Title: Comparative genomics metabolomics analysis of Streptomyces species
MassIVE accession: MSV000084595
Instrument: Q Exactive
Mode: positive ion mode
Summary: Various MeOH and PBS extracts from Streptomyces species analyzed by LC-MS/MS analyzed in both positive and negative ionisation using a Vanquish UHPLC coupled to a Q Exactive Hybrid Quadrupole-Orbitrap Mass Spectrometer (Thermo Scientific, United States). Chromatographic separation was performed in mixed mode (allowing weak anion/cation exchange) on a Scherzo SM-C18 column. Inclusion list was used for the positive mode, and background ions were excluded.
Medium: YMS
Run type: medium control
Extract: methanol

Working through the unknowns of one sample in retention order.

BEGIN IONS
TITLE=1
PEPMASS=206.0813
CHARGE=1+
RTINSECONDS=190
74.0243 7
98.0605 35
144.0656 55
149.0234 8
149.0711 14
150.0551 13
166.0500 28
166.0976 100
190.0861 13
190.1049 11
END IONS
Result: Tentative composition C11H12NO3+. This scan alone may not settle the call.

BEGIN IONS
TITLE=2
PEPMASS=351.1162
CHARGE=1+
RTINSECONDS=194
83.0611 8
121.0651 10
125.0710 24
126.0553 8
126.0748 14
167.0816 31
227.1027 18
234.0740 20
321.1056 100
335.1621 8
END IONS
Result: Tentative formulas, best first: C14H20N2NaO7+ 0.13. Neutral losses: CH2O to 321.1056. Low-mass fragments fit 167.0816 C8H11N2O2+, 126.0553 C6H8NO2+, 125.0710 C6H9N2O+, 121.0651 C8H9O+.

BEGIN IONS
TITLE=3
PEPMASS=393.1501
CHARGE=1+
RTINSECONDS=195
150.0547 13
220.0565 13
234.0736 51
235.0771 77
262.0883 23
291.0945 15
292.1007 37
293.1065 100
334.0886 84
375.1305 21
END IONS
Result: Low-mass fragments fit 150.0547 C8H8NO2+.

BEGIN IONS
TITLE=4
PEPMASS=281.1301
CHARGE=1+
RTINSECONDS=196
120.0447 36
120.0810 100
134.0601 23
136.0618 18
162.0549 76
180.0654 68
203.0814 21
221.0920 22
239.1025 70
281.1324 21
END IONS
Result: Low-mass fragments fit 136.0618 C5H6N5+, 120.0810 C8H10N+.

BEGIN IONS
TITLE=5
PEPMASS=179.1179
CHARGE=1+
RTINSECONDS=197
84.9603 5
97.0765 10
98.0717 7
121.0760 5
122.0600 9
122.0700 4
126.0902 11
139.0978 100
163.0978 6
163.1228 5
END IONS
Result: The ion is C10H15N2O+. This scan alone may not settle the call.

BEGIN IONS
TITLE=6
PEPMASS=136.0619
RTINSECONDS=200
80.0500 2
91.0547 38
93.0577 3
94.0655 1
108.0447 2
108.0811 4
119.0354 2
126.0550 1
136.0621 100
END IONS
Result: The ion is C5H6N5+.

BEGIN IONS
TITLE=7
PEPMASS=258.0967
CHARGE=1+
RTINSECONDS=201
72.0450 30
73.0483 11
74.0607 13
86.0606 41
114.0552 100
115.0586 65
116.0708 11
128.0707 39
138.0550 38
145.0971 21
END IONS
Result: Tentative composition C11H16NO6+. Another ion of the same compound would help confirm this.
Peaks: 72.0450 C3H6NO+ | 74.0607 C3H8NO+ | 86.0606 C4H8NO+ | 114.0552 C5H8NO2+ | 116.0708 C5H10NO2+ | 128.0707 C6H10NO2+ | 138.0550 C7H8NO2+

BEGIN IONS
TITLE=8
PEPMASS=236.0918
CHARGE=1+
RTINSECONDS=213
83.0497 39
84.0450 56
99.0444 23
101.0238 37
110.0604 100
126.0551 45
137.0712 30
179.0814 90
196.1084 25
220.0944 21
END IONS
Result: Tentative composition C12H14NO4+.
Peaks: 83.0497 C5H7O+ | 84.0450 C4H6NO+ | 99.0444 C5H7O2+ | 101.0238 C4H5O3+ | 110.0604 C6H8NO+ | 126.0551 C6H8NO2+

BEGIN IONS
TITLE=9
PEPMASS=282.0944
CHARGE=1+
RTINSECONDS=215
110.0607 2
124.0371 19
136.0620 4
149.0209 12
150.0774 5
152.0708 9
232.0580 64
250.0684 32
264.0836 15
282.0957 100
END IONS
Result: Tentative composition C11H17NNaO6+.
Peaks: 124.0371 C4H7NNaO2+ | 149.0209 C6H6NaO3+ | 152.0708 C8H10NO2+ | 250.0684 C10H13NNaO5+ | 282.0957 precursor

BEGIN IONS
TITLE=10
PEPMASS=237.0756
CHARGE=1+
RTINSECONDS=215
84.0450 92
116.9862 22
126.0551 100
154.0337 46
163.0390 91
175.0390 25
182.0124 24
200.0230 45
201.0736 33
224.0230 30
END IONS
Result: Low-mass fragments fit 126.0551 C6H8NO2+, 84.0450 C4H6NO+.

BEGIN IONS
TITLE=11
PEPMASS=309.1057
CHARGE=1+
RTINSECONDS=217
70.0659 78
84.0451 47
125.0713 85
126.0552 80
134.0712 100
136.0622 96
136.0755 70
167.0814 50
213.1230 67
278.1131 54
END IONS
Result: Tentative composition C12H18N2NaO6+. Another ion of the same compound would help confirm this.
Peaks: 70.0659 C4H8N+ | 84.0451 C4H6NO+ | 125.0713 C6H9N2O+ | 126.0552 C6H8NO2+ | 136.0755 C8H10NO+ | 167.0814 C8H11N2O2+ | 213.1230 C10H17N2O3+

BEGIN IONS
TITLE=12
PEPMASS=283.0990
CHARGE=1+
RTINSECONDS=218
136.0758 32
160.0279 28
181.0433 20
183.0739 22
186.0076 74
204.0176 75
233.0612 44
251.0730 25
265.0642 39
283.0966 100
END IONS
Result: Neutral losses: CH4O to 251.0730.

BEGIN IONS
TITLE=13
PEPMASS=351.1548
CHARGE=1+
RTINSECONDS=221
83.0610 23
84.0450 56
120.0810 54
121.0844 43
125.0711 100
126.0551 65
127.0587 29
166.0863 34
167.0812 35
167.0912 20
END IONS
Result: Tentative composition C17H23N2O6+.
Peaks: 83.0610 C4H7N2+ | 84.0450 C4H6NO+ | 120.0810 C8H10N+ | 125.0711 C6H9N2O+ | 126.0551 C6H8NO2+ | 166.0863 C9H12NO2+ | 167.0812 C8H11N2O2+ | 167.0912 C6H15O5+
Ranked candidates for C17H22N2O6 [M+H]+: CC(=O)NC1C2OCC(O2)C(O)C1OC(C)C(=O)Nc1ccccc1 0.29 | none of these 0.71

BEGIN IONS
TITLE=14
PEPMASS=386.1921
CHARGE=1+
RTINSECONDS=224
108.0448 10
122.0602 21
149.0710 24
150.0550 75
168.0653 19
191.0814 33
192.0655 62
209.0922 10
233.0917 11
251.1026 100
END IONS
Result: Tentative formulas, best first: C17H28N3O7+ 0.63. Top candidate: [M+H]+ of C17H27N3O7. Under C17H28N3O7+: fragment formulas: 251.1026 C12H15N2O4+, 209.0922 C10H13N2O3+, 192.0655 C10H10NO3+, 191.0814 C10H11N2O2+, 168.0653 C8H10NO3+, 150.0550 C8H8NO2+, 149.0710 C8H9N2O+, 122.0602 C7H8NO+, 108.0448 C6H6NO+.

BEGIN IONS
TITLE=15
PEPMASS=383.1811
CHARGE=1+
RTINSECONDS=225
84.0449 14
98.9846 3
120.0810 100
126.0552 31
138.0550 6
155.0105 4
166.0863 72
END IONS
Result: C18H27N2O7+; most likely C18H26N2O7 as [M+H]+. No structure assigned. Class: Carboxylic acids and derivatives.
Peaks: 84.0449 C4H6NO+ | 120.0810 C8H10N+ | 126.0552 C6H8NO2+ | 138.0550 C7H8NO2+ | 166.0863 C9H12NO2+

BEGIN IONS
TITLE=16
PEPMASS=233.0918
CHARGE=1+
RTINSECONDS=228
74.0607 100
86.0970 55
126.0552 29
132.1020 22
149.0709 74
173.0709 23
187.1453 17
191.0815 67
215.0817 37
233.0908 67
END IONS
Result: Neutral losses: H2O to 215.0817, C2H2O to 191.0815, C2H4O2 to 173.0709. Low-mass fragments fit 173.0709 C10H9N2O+, 149.0709 C8H9N2O+, 126.0552 C6H8NO2+, 86.0970 C5H12N+.

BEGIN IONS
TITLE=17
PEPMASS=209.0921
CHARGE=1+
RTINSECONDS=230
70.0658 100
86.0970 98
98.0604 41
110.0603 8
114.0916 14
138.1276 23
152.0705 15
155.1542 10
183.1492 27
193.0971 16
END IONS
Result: Tentative composition C10H13N2O3+.

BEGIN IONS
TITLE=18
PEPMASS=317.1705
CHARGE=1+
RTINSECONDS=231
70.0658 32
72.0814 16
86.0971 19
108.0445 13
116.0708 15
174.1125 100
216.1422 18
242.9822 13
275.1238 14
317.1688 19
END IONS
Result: C14H25N2O6+; most likely C14H24N2O6 as [M+H]+. No structure assigned. Class: Carboxylic acids and derivatives.
Peaks: 70.0658 C4H8N+ | 72.0814 C4H10N+ | 86.0971 C5H12N+ | 108.0445 C6H6NO+ | 116.0708 C5H10NO2+ | 174.1125 C8H16NO3+ | 275.1238 C11H19N2O6+ | 317.1688 precursor

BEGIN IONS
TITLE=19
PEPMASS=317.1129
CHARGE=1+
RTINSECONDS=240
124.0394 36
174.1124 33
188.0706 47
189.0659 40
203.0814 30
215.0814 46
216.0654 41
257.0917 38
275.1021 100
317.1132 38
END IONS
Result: C16H17N2O5+; most likely C16H16N2O5 as [M+H]+. No structure assigned.
Peaks: 124.0394 C6H6NO2+ | 188.0706 C11H10NO2+ | 189.0659 C10H9N2O2+ | 203.0814 C11H11N2O2+ | 215.0814 C12H11N2O2+ | 216.0654 C12H10NO3+ | 257.0917 C14H13N2O3+ | 275.1021 C14H15N2O4+ | 317.1132 precursor

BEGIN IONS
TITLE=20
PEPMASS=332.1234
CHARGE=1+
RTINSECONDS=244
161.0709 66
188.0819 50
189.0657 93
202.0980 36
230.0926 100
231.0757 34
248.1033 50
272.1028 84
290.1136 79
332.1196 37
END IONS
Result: Tentative formulas, best first: C16H18N3O5+ 0.73. Top candidate: [M+H]+ of C16H17N3O5. Under C16H18N3O5+: fragment formulas: 290.1136 C14H16N3O4+, 272.1028 C14H14N3O3+, 248.1033 C12H14N3O3+, 230.0926 C12H12N3O2+, 202.0980 C11H12N3O+, 189.0657 C10H9N2O2+, 188.0819 C10H10N3O+, 161.0709 C9H9N2O+. Neutral losses: C2H2O to 290.1136, C2H4O2 to 272.1028.

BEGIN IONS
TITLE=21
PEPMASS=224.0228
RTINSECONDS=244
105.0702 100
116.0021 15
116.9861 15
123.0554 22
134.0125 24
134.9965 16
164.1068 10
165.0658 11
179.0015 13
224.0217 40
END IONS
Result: Neutral losses: CH3NO to 179.0015. Low-mass fragments fit 123.0554 C6H7N2O+.

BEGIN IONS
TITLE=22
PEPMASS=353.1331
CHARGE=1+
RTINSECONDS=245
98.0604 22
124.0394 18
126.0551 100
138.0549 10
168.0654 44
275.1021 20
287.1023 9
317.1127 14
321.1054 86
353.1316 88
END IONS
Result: Neutral losses: 2 H2O to 317.1127. Low-mass fragments fit 168.0654 C8H10NO3+, 138.0549 C7H8NO2+, 126.0551 C6H8NO2+, 124.0394 C6H6NO2+, 98.0604 C5H8NO+.

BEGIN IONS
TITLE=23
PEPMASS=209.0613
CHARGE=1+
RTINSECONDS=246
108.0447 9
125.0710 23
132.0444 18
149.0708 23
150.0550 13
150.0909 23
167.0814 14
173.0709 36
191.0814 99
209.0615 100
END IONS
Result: Low-mass fragments fit 149.0708 C8H9N2O+.

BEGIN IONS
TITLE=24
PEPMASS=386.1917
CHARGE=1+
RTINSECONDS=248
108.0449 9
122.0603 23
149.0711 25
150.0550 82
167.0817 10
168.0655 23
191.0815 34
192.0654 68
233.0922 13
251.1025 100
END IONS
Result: Tentative formulas, best first: C17H28N3O7+ 0.43. Low-mass fragments fit 168.0655 C8H10NO3+, 167.0817 C8H11N2O2+, 122.0603 C7H8NO+, 108.0449 C6H6NO+.

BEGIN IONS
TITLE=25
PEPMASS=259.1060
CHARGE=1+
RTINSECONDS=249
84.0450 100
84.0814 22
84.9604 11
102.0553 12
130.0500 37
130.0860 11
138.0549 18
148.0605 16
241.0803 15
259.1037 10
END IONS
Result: Low-mass fragments fit 138.0549 C7H8NO2+, 130.0860 C6H12NO2+, 130.0500 C5H8NO3+, 102.0553 C4H8NO2+, 84.0814 C5H10N+, 84.0450 C4H6NO+.

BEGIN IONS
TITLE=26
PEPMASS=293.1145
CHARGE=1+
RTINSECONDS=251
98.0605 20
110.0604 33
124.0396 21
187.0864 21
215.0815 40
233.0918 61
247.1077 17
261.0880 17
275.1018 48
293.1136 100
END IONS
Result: Neutral losses: CH4O to 261.0880. Low-mass fragments fit 124.0396 C6H6NO2+, 110.0604 C6H8NO+, 98.0605 C5H8NO+.

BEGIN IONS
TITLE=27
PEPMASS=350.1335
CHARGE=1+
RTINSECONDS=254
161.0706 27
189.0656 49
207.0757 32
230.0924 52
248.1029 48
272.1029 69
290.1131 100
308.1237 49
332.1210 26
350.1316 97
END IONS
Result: Tentative formulas, best first: C12H26NNaO7P+ 0.58; C16H20N3O6+ 0.15. Top candidate: [M+Na]+ of C12H26NO7P. Under C12H26NNaO7P+: fragment formulas: 308.1237 C10H24NNaO6P+, 290.1131 C10H22NNaO5P+, 272.1029 C10H20NNaO4P+, 248.1029 C8H20NNaO4P+, 230.0924 C8H18NNaO3P+, 207.0757 C6H17NaO4P+, 189.0656 C6H15NaO3P+. Neutral losses: C2H2O to 308.1237, C2H4O2 to 290.1131.

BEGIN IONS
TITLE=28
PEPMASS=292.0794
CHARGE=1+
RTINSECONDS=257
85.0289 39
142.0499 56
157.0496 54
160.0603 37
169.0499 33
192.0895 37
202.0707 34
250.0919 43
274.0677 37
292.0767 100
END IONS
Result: Tentative formulas, best first: C9H19KNO7+ 0.38. Low-mass fragments fit 169.0499 C8H9O4+, 157.0496 C7H9O4+, 142.0499 C6H8NO3+, 85.0289 C4H5O2+.

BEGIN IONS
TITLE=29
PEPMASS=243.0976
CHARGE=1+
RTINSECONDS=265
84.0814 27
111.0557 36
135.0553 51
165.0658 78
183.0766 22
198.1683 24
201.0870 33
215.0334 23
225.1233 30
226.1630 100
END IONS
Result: Tentative composition C10H15N2O5+. Another ion of the same compound would help confirm this.
Peaks: 84.0814 C5H10N+ | 111.0557 C5H7N2O+ | 135.0553 C7H7N2O+ | 165.0658 C8H9N2O2+ | 183.0766 C8H11N2O3+ | 201.0870 C8H13N2O4+

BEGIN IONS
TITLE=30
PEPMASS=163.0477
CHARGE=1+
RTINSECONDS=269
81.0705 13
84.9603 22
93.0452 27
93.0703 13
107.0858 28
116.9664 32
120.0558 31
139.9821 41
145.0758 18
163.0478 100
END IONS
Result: The ion is C6H8N2NaO2+. Another ion of the same compound would help confirm this.
